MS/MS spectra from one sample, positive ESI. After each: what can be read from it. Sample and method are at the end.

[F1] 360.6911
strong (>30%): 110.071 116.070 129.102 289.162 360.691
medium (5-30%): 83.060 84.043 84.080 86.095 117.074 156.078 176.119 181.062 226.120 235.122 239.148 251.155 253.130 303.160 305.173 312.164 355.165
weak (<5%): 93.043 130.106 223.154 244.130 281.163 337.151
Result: Fragments with one fitting formula: 116.070 C5H10NO2+, 86.095 C5H12N+, 84.080 C5H10N+. Possible markers: 84.080 (lysine or pipecolate immonium). Observed at 76 s.

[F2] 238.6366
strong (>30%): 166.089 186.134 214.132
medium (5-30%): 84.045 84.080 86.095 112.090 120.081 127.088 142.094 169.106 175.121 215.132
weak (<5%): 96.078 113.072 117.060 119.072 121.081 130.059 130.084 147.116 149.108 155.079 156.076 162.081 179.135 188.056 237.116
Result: Unknown. Observed at 83 s.

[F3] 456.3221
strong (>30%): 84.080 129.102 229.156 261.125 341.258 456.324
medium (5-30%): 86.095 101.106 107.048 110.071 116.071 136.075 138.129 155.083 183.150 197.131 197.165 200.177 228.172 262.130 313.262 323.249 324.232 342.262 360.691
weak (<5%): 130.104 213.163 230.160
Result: Fragments with one fitting formula: 138.129 C9H16N+, 116.071 C5H10NO2+, 101.106 C5H13N2+, 86.095 C5H12N+, 84.080 C5H10N+. Possible markers: 86.095 (leucine or isoleucine immonium), 84.080 (lysine or pipecolate immonium). Candidate ion formulas, none certain: C27H42N3O3+ 0.14. Observed at 84 s.

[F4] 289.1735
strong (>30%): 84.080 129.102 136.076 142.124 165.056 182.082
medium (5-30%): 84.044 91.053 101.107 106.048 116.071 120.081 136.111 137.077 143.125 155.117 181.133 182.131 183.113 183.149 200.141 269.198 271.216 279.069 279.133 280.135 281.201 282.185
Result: Fragments with one fitting formula: 116.071 C5H10NO2+, 106.048 C3H8NO3+, 101.107 C5H13N2+, 84.080 C5H10N+. Possible markers: 84.080 (lysine or pipecolate immonium). Observed at 80 s.

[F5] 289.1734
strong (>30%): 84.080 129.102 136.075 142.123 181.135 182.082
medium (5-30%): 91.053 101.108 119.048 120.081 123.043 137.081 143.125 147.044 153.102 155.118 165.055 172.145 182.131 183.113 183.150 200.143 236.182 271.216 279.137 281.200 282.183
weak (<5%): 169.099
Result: Fragments with one fitting formula: 120.081 C8H10N+, 101.108 C5H13N2+, 84.080 C5H10N+. Possible markers: 84.080 (lysine or pipecolate immonium). Candidate ion formulas, none certain: C13H25N2O5+ 0.08. Observed at 80 s.

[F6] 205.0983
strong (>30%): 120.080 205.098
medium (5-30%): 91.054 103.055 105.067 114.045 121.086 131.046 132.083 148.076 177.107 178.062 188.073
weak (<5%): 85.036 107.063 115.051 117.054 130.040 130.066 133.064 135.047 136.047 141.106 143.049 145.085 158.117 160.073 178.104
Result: Tentatively O=C1CNC(=O)C(Cc2ccccc2)N1 or a related isomer (C11H12N2O2, [M+H]+). Class: Carboxylic acids and derivatives. (p = 0.54). Observed at 80 s.
Candidates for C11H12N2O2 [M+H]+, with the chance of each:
- 54% O=C1CNC(=O)C(Cc2ccccc2)N1
- 46% not listed
Assigned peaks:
- 205.098: C11H13N2O2+ precursor
- 148.076: C9H10NO+ loss of C2H3NO
- 130.066: C9H8N+ loss of C2H5NO2
- 120.080: C8H10N+ loss of C3H3NO2
- 115.051: C4H7N2O2+ loss of C7H6
- 105.067: C3H9N2O2+
- 103.055: C8H7+
- 91.054: C7H7+

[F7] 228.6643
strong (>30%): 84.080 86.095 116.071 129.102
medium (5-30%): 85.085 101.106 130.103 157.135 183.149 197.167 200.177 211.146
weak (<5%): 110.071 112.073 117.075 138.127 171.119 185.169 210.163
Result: Not annotated. Observed at 85 s.

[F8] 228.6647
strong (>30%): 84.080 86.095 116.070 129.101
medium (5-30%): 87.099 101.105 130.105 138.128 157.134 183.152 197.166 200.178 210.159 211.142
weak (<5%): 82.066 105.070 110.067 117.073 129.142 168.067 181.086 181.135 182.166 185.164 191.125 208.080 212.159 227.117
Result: Unknown. Observed at 84 s.

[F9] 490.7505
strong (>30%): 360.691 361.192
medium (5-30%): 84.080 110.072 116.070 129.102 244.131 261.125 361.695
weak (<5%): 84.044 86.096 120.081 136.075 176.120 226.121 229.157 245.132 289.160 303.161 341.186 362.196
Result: Fragments with one fitting formula: 116.070 C5H10NO2+, 84.080 C5H10N+. Observed at 82 s.

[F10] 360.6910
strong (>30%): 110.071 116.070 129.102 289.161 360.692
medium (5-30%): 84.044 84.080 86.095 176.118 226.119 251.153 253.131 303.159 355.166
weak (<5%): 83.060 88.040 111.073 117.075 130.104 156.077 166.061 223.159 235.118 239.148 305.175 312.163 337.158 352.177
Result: Fragments with one fitting formula: 116.070 C5H10NO2+, 86.095 C5H12N+, 84.080 C5H10N+. Possible markers: 84.080 (lysine or pipecolate immonium). Observed at 78 s.

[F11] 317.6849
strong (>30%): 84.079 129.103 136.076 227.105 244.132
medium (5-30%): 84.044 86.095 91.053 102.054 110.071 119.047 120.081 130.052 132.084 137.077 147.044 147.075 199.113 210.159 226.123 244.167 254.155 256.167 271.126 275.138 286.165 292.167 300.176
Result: Fragments with one fitting formula: 102.054 C4H8NO2+, 86.095 C5H12N+, 84.079 C5H10N+. Possible markers: 84.079 (lysine or pipecolate immonium). Observed at 82 s.

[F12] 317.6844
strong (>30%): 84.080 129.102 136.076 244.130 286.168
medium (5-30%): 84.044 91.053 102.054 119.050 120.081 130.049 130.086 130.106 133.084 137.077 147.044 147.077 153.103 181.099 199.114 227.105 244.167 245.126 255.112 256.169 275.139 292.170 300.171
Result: Fragments with one fitting formula: 102.054 C4H8NO2+, 84.080 C5H10N+. Possible markers: 84.080 (lysine or pipecolate immonium). Observed at 84 s.

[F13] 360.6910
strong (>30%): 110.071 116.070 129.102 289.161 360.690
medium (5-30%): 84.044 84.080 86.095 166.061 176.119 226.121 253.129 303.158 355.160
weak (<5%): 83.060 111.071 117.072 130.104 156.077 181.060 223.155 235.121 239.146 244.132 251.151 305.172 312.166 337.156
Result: Fragments with one fitting formula: 116.070 C5H10NO2+, 86.095 C5H12N+, 84.080 C5H10N+. Possible markers: 84.080 (lysine or pipecolate immonium). Observed at 77 s.

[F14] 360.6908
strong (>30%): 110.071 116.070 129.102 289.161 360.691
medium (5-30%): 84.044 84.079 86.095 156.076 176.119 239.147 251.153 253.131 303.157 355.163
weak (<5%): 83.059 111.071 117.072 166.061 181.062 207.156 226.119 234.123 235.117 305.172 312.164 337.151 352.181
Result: Fragments with one fitting formula: 116.070 C5H10NO2+, 86.095 C5H12N+, 84.079 C5H10N+. Possible markers: 84.079 (lysine or pipecolate immonium). Observed at 79 s.

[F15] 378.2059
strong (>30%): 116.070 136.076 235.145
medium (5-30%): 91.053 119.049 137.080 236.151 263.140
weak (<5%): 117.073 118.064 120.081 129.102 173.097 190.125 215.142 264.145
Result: Tentatively Tyr-Val-Pro, CC(C)C(NC(=O)C(N)Cc1ccc(O)cc1)C(=O)N1CCCC1C(=O)O or a related isomer (C19H27N3O5, [M+H]+). Class: Carboxylic acids and derivatives. (p = 0.52). Observed at 82 s.
Candidates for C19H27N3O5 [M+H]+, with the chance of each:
- 27% Val-Tyr-Pro, CC(C)C(N)C(=O)NC(Cc1ccc(O)cc1)C(=O)N1CCCC1C(=O)O
- 20% Tyr-Val-Pro, CC(C)C(NC(=O)C(N)Cc1ccc(O)cc1)C(=O)N1CCCC1C(=O)O
- 53% not listed
Assigned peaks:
- 263.140: C14H19N2O3+
- 235.145: C13H19N2O2+
- 136.076: C8H10NO+
- 119.049: C8H7O+
- 116.070: C5H10NO2+
- 91.053: C7H7+

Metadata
Organism or sample type: Escherichia coli
Mass spectrometer: maXis 4G
Medium: tryptic soy broth
Material: culture supernatant
Extract: solid-phase extraction, methanol eluate
Data set: AMG Bloom Attack
